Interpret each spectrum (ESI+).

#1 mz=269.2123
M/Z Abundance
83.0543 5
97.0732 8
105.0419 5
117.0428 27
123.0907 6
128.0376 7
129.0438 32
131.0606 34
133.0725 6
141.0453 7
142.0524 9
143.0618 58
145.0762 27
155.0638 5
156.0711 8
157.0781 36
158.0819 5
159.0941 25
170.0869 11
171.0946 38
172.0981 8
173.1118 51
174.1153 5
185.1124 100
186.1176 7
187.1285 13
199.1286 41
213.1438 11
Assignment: Unassigned. Observed at 334 s.

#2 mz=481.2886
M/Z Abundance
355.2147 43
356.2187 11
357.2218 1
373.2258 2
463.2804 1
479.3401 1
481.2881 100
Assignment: Ranked ion formulas (unconfirmed): C23H42N2NaO7+ 0.13. Observed at 355 s.

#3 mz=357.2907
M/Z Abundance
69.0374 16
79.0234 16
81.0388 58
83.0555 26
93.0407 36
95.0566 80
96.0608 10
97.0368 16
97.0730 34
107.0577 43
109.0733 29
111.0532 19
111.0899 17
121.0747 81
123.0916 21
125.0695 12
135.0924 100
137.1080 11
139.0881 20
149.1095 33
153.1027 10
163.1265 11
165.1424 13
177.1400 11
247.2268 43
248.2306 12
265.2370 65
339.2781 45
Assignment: Mass differences fit H2O to 339.2781. Fragments with one fitting formula: 153.1027 C8H13N2O+, 137.1080 C8H13N2+, 123.0916 C7H11N2+. Observed at 359 s.

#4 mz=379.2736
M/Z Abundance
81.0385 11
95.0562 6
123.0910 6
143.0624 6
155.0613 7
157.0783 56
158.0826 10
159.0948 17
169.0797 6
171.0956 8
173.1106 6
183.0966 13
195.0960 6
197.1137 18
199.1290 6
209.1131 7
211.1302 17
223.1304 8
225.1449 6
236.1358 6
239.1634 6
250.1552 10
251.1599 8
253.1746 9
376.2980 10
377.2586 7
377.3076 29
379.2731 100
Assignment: Fragments with one fitting formula: 123.0910 C7H11N2+. Observed at 361 s.

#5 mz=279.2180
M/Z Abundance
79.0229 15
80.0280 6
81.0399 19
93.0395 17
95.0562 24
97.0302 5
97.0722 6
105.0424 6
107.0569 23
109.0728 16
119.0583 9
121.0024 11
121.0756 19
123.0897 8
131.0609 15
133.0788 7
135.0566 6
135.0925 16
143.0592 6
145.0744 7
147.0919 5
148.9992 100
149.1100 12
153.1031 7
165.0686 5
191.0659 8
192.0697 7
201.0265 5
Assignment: Fragments with one fitting formula: 153.1031 C8H13N2O+, 121.0756 C7H9N2+. Observed at 324 s.

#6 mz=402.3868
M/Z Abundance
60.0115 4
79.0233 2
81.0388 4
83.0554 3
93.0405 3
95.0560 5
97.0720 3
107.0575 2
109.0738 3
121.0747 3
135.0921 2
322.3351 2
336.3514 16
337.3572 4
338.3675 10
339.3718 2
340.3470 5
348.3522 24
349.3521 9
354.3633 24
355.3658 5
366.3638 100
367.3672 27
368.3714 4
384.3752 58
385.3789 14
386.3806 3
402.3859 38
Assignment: Mass differences fit H2O to 384.3752, 2 H2O to 366.3638. Observed at 357 s.

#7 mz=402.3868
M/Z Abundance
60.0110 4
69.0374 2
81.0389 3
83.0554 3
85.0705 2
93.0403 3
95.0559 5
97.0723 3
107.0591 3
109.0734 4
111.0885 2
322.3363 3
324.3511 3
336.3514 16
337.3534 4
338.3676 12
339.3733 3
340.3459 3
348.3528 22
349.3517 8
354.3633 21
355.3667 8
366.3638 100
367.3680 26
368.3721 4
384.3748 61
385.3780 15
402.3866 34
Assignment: Mass differences fit H2O to 384.3748, 2 H2O to 366.3638, 3 H2O to 348.3528. Observed at 358 s.

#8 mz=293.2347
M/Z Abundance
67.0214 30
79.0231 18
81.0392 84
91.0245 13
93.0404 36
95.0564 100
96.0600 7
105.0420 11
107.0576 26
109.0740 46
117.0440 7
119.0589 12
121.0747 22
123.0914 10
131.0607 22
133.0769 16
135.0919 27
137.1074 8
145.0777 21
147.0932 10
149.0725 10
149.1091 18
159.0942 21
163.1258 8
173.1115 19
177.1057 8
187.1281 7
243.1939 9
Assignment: Fragments with one fitting formula: 137.1074 C8H13N2+, 135.0919 C8H11N2+, 123.0914 C7H11N2+. Observed at 334 s.

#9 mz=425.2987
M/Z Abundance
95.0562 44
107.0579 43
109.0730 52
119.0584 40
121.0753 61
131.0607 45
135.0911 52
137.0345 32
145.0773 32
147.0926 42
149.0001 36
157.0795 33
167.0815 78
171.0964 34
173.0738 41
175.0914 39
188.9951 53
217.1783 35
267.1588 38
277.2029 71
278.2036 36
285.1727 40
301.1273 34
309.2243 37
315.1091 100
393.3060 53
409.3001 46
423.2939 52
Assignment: Fragments with one fitting formula: 135.0911 C8H11N2+, 131.0607 C8H7N2+, 121.0753 C7H9N2+. Observed at 354 s.

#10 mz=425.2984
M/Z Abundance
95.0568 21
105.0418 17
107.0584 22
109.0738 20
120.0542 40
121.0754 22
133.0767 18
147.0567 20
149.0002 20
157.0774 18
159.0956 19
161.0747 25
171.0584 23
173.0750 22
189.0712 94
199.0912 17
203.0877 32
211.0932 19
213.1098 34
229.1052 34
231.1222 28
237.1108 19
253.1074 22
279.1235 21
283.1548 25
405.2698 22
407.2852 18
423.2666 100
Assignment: Mass differences fit H2O to 407.2852. Fragments with one fitting formula: 121.0754 C7H9N2+. Observed at 359 s.

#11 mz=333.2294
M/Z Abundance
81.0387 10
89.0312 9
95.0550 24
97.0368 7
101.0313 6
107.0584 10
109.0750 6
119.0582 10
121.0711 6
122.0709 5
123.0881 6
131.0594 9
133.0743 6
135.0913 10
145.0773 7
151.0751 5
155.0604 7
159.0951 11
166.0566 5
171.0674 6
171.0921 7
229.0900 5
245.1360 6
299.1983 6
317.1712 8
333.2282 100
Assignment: Fragments with one fitting formula: 135.0913 C8H11N2+, 122.0709 C6H8N3+. Observed at 335 s.

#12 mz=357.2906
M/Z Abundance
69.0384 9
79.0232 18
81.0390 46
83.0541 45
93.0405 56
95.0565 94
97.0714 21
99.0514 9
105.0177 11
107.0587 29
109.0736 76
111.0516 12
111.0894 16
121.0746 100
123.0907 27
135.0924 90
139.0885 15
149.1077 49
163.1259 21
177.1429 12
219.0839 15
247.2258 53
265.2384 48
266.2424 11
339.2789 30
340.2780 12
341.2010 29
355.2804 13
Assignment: Mass differences fit H2O to 339.2789. Fragments with one fitting formula: 149.1077 C9H13N2+, 105.0177 C3H5O4+. Observed at 364 s.

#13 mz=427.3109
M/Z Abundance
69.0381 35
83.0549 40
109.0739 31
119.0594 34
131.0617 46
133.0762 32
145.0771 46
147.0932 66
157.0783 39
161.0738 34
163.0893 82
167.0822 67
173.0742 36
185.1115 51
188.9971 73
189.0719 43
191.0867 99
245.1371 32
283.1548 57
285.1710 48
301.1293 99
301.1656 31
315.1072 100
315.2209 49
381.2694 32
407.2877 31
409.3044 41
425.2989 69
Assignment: Mass differences fit C2H6O to 381.2694. Fragments with one fitting formula: 133.0762 C8H9N2+. Observed at 353 s.

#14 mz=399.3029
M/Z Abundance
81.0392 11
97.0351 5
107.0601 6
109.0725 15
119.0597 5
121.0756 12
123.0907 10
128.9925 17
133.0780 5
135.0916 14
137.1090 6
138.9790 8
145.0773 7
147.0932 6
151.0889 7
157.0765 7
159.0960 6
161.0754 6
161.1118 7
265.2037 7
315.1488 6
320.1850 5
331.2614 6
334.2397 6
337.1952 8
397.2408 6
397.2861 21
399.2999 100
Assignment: Fragments with one fitting formula: 157.0765 C10H9N2+, 135.0916 C8H11N2+, 121.0756 C7H9N2+, 119.0597 C7H7N2+, 107.0601 C6H7N2+. Observed at 340 s.

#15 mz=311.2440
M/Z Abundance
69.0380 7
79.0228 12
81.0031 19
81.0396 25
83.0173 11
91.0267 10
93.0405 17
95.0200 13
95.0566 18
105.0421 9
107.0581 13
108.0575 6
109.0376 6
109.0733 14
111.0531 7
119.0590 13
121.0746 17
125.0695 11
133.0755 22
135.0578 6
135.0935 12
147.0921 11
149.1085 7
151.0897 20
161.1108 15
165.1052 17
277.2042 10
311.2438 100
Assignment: Fragments with one fitting formula: 133.0755 C8H9N2+. Observed at 349 s.

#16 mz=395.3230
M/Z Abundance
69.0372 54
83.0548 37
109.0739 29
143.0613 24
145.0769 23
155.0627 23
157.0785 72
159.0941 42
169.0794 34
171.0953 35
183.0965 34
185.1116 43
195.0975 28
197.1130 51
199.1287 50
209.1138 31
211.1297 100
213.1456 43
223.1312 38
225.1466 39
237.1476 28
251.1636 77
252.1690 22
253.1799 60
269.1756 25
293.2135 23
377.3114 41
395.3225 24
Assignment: Mass differences fit H2O to 377.3114. Observed at 352 s.

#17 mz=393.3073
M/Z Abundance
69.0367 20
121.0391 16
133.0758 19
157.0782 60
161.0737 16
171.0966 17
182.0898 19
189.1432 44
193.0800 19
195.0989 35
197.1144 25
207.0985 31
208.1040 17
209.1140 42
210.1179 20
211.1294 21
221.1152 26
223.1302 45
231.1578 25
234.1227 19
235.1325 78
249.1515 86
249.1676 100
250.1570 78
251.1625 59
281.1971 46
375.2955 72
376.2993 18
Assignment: Mass differences fit H2O to 375.2955. Fragments with one fitting formula: 133.0758 C8H9N2+. Observed at 327 s.

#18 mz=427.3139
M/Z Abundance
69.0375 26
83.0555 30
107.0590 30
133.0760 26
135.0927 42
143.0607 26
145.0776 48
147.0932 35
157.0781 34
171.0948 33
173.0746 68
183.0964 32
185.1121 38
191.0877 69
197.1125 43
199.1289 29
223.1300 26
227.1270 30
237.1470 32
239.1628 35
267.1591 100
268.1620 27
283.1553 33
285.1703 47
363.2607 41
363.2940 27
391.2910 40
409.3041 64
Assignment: Mass differences fit 2 H2O to 391.2910. Fragments with one fitting formula: 143.0607 C9H7N2+, 133.0760 C8H9N2+. Observed at 349 s.

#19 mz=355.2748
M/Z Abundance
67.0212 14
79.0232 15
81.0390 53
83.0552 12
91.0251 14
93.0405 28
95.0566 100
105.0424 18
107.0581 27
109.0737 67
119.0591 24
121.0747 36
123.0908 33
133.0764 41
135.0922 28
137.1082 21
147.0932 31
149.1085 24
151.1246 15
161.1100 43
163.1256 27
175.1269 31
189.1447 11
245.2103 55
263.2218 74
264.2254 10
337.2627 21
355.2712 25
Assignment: Mass differences fit H2O to 337.2627. Fragments with one fitting formula: 133.0764 C8H9N2+, 123.0908 C7H11N2+. Observed at 344 s.

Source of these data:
Source: Phylloporus arenicola
Mass spectrometer: impact HD
Material: mushroom fruiting body tissue
Extract: methanol
Setting: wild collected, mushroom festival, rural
Study: Mount Pisgah Mushrooms 2019 Samples
Keywords: Mushrooms, Mount Pisgah
